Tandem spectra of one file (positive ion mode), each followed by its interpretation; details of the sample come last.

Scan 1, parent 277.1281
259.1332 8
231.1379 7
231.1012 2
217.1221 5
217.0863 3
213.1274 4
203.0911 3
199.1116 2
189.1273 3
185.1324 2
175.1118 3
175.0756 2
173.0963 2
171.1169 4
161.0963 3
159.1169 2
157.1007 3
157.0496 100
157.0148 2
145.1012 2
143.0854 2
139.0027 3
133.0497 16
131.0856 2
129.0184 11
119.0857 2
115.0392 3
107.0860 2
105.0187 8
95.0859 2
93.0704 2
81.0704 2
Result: Main product ions: 157.0496 C7H9O4+, 133.0497 C5H9O4+. [M+H]+ of C12H20O7; best candidate, uncertain: Triethyl citrate, CCOC(=O)CC(O)(CC(=O)OCC)C(=O)OCC. Retention 6.8 min.
Candidates for C12H20O7 [M+H]+, with the chance of each: Triethyl citrate, CCOC(=O)CC(O)(CC(=O)OCC)C(=O)OCC, p=62%; not listed, p=38%

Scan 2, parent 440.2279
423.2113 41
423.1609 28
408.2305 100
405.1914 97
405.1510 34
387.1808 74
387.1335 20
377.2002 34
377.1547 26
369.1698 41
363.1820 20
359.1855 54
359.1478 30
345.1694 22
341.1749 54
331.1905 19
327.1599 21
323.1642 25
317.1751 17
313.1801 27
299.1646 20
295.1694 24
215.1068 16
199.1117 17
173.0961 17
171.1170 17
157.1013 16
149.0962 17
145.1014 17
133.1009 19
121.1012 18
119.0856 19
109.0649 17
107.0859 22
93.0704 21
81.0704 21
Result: Ion C22H34NO8+, likely [M+NH4]+ of C22H30O8; structure open. Retention 6.8 min.

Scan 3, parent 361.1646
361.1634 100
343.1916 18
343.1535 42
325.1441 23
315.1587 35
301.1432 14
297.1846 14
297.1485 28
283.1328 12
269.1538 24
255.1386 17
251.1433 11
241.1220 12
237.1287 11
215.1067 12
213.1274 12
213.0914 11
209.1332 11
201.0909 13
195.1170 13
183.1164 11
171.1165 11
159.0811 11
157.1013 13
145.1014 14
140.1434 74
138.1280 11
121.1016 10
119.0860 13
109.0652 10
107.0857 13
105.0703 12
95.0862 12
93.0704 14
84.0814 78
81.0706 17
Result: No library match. Formula: undetermined. Losses from the precursor: 2 H2O to 325.1441, CH2O2 + H2O to 297.1485, C6H10O4 to 215.1067. Low-mass fragments fit 157.1013 C12H13+, 140.1434 C9H18N+, 119.0860 C9H11+, 107.0857 C8H11+, 105.0703 C8H9+, 93.0704 C7H9+, 84.0814 C5H10N+, 81.0706 C6H9+. Retention 6.8 min.

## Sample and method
Source given for the study: environmental samples
Mass spectrometer: Q Exactive
Study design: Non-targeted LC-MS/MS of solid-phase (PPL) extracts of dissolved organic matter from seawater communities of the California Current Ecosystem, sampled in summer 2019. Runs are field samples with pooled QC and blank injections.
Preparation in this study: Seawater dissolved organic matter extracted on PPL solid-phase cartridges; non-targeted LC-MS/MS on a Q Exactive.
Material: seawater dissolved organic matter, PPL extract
Extract: PPL solid-phase extraction
Setting: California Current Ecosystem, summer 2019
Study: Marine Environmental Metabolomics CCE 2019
